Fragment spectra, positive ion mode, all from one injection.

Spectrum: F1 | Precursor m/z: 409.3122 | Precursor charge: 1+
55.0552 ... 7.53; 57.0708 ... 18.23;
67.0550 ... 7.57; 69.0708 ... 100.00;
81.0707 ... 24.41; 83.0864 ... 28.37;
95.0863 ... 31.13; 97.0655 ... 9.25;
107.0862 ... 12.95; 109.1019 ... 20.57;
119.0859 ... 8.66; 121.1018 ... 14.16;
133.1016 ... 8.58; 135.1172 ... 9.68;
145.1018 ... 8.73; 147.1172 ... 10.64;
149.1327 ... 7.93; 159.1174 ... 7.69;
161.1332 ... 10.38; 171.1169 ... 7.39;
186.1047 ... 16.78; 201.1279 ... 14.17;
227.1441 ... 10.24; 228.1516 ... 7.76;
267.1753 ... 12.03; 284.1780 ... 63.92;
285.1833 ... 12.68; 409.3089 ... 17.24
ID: Fragments with one fitting formula: 171.1169 C13H15+, 161.1332 C12H17+, 159.1174 C12H15+, 149.1327 C11H17+, 147.1172 C11H15+, 145.1018 C11H13+, 119.0859 C9H11+, 109.1019 C8H13+, 107.0862 C8H11+, 97.0655 C6H9O+, 95.0863 C7H11+, 83.0864 C6H11+, 81.0707 C6H9+, 69.0708 C5H9+, 67.0550 C5H7+. Formula: undetermined. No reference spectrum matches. Elutes at 7.7 min.

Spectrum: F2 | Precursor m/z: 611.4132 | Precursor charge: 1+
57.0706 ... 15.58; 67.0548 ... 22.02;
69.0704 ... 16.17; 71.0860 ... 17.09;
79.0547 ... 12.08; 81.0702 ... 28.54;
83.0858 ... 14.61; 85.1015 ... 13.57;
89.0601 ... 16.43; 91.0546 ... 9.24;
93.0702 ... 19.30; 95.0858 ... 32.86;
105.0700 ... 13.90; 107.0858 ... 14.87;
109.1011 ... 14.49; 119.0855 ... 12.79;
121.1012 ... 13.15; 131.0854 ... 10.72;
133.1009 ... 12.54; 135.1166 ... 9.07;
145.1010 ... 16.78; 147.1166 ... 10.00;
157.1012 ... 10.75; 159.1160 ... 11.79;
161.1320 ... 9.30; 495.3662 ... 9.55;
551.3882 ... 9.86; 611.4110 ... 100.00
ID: Fragments with one fitting formula: 161.1320 C12H17+, 157.1012 C12H13+, 147.1166 C11H15+, 145.1010 C11H13+, 131.0854 C10H11+, 119.0855 C9H11+, 109.1011 C8H13+, 107.0858 C8H11+, 105.0700 C8H9+, 95.0858 C7H11+, 93.0702 C7H9+, 91.0546 C7H7+, 89.0601 C4H9O2+, 85.1015 C6H13+, 83.0858 C6H11+, 81.0702 C6H9+, 79.0547 C6H7+, 71.0860 C5H11+, 69.0704 C5H9+, 67.0548 C5H7+, 57.0706 C4H9+. Commonly read as 91.0546 (benzyl or tropylium), 89.0601 (polyethylene glycol unit), though other structures fit. Formula: undetermined. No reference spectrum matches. Elutes at 7.7 min.

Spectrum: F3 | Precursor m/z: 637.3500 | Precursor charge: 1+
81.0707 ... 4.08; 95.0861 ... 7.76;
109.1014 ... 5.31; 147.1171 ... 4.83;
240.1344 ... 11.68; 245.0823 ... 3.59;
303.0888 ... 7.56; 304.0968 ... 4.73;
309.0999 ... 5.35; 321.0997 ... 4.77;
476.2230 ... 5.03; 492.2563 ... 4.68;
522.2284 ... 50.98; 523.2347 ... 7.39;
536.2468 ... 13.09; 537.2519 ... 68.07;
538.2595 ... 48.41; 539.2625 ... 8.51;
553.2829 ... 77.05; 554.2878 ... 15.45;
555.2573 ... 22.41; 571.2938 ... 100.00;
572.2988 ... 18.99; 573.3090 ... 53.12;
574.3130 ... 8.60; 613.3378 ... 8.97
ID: Fragments with one fitting formula: 109.1014 C8H13+, 95.0861 C7H11+. Formula: undetermined. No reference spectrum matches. Elutes at 7.7 min.

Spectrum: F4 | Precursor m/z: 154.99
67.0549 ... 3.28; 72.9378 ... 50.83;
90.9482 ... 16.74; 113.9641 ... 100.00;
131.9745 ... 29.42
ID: Likely inorganic or metal-containing ion. Elutes at 7.7 min.

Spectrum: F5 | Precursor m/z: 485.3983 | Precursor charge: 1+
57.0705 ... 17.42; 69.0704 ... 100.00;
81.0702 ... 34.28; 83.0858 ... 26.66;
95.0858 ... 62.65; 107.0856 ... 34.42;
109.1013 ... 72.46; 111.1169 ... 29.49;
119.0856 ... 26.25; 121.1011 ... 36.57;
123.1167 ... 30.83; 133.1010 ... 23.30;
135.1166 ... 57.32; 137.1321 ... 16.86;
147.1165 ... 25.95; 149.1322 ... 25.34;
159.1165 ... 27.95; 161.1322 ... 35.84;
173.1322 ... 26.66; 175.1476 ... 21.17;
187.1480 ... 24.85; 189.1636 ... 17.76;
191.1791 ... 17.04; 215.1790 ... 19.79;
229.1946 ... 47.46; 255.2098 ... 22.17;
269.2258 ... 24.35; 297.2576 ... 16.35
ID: Fragments with one fitting formula: 173.1322 C13H17+, 161.1322 C12H17+, 159.1165 C12H15+, 149.1322 C11H17+, 147.1165 C11H15+, 137.1321 C10H17+, 119.0856 C9H11+, 111.1169 C8H15+, 109.1013 C8H13+, 107.0856 C8H11+, 95.0858 C7H11+, 83.0858 C6H11+, 81.0702 C6H9+, 69.0704 C5H9+, 57.0705 C4H9+. Formula: undetermined. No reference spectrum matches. Elutes at 7.7 min.

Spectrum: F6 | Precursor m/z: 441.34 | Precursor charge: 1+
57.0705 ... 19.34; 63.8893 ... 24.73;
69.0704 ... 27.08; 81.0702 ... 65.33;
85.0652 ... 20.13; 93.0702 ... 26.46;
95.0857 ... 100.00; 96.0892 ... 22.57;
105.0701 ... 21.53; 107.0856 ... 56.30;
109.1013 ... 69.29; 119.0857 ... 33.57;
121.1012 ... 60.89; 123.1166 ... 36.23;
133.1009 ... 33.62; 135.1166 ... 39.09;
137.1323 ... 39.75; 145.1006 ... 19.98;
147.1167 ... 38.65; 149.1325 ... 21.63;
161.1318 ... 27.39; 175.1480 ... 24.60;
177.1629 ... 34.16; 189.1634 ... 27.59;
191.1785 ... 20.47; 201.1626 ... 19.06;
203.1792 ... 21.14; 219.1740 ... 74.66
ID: Fragments with one fitting formula: 149.1325 C11H17+, 147.1167 C11H15+, 145.1006 C11H13+, 137.1323 C10H17+, 119.0857 C9H11+, 109.1013 C8H13+, 107.0856 C8H11+, 105.0701 C8H9+, 95.0857 C7H11+, 93.0702 C7H9+, 85.0652 C5H9O+, 81.0702 C6H9+, 69.0704 C5H9+, 57.0705 C4H9+. Formula: undetermined. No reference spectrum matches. Elutes at 7.7 min.

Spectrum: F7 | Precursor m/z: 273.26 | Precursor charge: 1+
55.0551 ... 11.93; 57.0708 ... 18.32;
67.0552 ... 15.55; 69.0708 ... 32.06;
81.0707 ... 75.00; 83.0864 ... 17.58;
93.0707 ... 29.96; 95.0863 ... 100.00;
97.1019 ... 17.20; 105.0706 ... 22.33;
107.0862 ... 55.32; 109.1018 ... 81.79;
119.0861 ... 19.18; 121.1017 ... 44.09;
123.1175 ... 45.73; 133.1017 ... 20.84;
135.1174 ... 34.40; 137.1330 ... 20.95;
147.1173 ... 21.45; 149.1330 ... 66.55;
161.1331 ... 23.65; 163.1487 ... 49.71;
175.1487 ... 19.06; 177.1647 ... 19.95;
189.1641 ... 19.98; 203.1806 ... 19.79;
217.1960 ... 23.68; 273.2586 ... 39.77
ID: Fragments with one fitting formula: 163.1487 C12H19+, 161.1331 C12H17+, 149.1330 C11H17+, 147.1173 C11H15+, 137.1330 C10H17+, 119.0861 C9H11+, 109.1018 C8H13+, 107.0862 C8H11+, 105.0706 C8H9+, 97.1019 C7H13+, 95.0863 C7H11+, 93.0707 C7H9+, 83.0864 C6H11+, 81.0707 C6H9+, 69.0708 C5H9+, 55.0551 C4H7+. Formula: undetermined. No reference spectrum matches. Elutes at 7.7 min.

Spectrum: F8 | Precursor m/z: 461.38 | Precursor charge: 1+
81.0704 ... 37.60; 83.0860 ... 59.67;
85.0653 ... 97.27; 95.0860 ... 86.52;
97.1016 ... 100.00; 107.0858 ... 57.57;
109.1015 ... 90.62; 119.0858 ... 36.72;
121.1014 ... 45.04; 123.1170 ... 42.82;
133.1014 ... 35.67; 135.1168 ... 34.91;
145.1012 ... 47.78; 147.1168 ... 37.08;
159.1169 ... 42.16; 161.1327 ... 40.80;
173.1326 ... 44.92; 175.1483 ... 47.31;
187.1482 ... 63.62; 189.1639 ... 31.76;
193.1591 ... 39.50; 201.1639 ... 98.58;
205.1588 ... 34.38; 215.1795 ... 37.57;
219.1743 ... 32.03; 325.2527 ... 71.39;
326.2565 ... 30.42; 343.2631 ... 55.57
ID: Fragments with one fitting formula: 173.1326 C13H17+, 161.1327 C12H17+, 159.1169 C12H15+, 147.1168 C11H15+, 145.1012 C11H13+, 119.0858 C9H11+, 109.1015 C8H13+, 107.0858 C8H11+, 97.1016 C7H13+, 95.0860 C7H11+, 85.0653 C5H9O+, 83.0860 C6H11+, 81.0704 C6H9+. Formula: undetermined. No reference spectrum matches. Elutes at 7.8 min.

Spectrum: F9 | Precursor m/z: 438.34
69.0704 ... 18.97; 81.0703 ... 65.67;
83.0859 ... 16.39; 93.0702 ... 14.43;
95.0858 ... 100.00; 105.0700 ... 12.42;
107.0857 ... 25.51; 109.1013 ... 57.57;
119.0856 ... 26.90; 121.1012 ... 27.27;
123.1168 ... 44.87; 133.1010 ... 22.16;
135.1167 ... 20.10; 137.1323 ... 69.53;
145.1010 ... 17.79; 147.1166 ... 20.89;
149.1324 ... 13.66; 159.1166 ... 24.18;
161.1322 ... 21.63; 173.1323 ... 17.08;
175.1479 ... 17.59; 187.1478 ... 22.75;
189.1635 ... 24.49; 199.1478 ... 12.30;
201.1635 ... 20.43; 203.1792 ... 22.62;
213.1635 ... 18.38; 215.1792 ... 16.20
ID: Fragments with one fitting formula: 173.1323 C13H17+, 161.1322 C12H17+, 159.1166 C12H15+, 149.1324 C11H17+, 147.1166 C11H15+, 145.1010 C11H13+, 137.1323 C10H17+, 119.0856 C9H11+, 109.1013 C8H13+, 107.0857 C8H11+, 105.0700 C8H9+, 95.0858 C7H11+, 93.0702 C7H9+, 83.0859 C6H11+, 81.0703 C6H9+, 69.0704 C5H9+. Formula: undetermined. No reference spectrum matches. Elutes at 7.7 min.

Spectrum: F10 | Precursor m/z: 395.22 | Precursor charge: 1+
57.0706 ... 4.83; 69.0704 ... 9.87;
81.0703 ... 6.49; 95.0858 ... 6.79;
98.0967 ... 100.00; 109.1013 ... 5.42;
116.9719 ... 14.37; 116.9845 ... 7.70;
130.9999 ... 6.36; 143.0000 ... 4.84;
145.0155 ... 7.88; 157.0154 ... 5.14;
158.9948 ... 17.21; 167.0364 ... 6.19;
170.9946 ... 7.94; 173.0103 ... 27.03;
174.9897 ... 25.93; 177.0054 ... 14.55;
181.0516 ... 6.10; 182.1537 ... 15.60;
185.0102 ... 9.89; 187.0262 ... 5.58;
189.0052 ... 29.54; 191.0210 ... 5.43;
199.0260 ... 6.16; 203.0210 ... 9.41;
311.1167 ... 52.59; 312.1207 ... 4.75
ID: Fragments with one fitting formula: 109.1013 C8H13+, 98.0967 C6H12N+, 95.0858 C7H11+, 81.0703 C6H9+, 69.0704 C5H9+. Formula: undetermined. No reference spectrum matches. Elutes at 7.7 min.

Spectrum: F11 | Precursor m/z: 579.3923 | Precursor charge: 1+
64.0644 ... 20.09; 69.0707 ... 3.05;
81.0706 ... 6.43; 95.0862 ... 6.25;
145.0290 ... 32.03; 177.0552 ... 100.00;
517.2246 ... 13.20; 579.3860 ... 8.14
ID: Fragments with one fitting formula: 95.0862 C7H11+, 81.0706 C6H9+. Formula: undetermined. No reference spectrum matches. Elutes at 7.7 min.

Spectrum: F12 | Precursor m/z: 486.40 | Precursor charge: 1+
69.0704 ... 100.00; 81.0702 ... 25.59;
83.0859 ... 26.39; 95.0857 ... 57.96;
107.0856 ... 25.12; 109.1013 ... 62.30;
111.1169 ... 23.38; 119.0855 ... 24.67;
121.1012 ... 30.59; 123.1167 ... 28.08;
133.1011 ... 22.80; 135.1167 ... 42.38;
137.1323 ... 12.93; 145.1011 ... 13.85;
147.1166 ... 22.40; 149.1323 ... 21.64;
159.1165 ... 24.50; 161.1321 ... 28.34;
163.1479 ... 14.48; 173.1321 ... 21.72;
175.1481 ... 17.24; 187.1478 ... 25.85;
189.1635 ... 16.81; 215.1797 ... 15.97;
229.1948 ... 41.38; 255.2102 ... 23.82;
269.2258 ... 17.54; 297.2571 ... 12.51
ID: Fragments with one fitting formula: 173.1321 C13H17+, 163.1479 C12H19+, 161.1321 C12H17+, 159.1165 C12H15+, 149.1323 C11H17+, 147.1166 C11H15+, 145.1011 C11H13+, 137.1323 C10H17+, 119.0855 C9H11+, 111.1169 C8H15+, 109.1013 C8H13+, 107.0856 C8H11+, 95.0857 C7H11+, 83.0859 C6H11+, 81.0702 C6H9+, 69.0704 C5H9+. Formula: undetermined. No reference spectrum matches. Elutes at 7.7 min.

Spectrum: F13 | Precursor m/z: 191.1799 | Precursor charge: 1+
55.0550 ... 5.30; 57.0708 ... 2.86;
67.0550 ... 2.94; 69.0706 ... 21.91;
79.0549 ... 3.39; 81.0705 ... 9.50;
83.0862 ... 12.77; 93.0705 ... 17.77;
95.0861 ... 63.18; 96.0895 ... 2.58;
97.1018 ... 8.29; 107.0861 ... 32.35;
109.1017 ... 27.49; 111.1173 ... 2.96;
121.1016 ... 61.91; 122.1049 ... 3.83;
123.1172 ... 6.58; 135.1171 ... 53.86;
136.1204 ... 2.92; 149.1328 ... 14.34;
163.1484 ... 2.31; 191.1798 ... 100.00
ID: Fragments with one fitting formula: 149.1328 C11H17+, 109.1017 C8H13+, 107.0861 C8H11+, 97.1018 C7H13+, 95.0861 C7H11+, 93.0705 C7H9+, 83.0862 C6H11+, 81.0705 C6H9+, 79.0549 C6H7+, 69.0706 C5H9+, 55.0550 C4H7+. Formula: undetermined. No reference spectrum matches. Elutes at 7.7 min.

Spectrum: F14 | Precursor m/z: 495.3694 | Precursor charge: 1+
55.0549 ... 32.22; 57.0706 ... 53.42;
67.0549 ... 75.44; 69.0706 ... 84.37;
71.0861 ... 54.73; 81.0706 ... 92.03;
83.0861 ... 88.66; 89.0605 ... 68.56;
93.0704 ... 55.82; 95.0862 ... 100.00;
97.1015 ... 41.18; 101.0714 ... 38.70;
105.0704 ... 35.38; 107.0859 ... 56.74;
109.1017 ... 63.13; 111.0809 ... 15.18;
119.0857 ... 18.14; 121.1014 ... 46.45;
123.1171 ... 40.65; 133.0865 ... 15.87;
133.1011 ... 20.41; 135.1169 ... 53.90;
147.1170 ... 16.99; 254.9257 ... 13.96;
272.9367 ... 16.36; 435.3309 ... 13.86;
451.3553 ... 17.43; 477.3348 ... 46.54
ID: Fragments with one fitting formula: 147.1170 C11H15+, 119.0857 C9H11+, 111.0809 C7H11O+, 109.1017 C8H13+, 107.0859 C8H11+, 105.0704 C8H9+, 101.0714 C4H9N2O+, 97.1015 C7H13+, 95.0862 C7H11+, 93.0704 C7H9+, 89.0605 C4H9O2+, 83.0861 C6H11+, 81.0706 C6H9+, 71.0861 C5H11+, 69.0706 C5H9+, 67.0549 C5H7+, 57.0706 C4H9+, 55.0549 C4H7+. Commonly read as 89.0605 (polyethylene glycol unit), though other structures fit. Formula: undetermined. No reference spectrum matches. Elutes at 7.7 min.

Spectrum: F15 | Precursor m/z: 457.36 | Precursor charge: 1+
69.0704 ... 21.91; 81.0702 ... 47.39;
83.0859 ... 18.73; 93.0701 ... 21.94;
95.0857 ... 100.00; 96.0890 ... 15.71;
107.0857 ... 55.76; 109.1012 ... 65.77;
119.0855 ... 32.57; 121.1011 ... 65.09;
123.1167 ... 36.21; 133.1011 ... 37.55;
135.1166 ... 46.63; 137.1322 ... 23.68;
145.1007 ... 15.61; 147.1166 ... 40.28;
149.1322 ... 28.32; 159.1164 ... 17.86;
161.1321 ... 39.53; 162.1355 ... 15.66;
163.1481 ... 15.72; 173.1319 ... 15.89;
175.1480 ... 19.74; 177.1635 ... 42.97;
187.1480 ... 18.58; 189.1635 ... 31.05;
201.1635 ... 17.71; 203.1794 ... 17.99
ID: Fragments with one fitting formula: 173.1319 C13H17+, 163.1481 C12H19+, 161.1321 C12H17+, 159.1164 C12H15+, 149.1322 C11H17+, 147.1166 C11H15+, 145.1007 C11H13+, 137.1322 C10H17+, 119.0855 C9H11+, 109.1012 C8H13+, 107.0857 C8H11+, 95.0857 C7H11+, 93.0701 C7H9+, 83.0859 C6H11+, 81.0702 C6H9+, 69.0704 C5H9+. Formula: undetermined. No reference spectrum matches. Elutes at 7.7 min.

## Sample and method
Species: Euphorbiaceae
MS platform: Q-Exactive Plus
Preparation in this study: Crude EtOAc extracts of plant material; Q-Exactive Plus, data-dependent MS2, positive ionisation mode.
Method: Q-Exactive Plus, ddMS2, positive mode
Material: plant crude extract
Setting: New Caledonia
Extract: ethyl acetate
Data set: New Caledonian Euphorbiaceae part1
Repository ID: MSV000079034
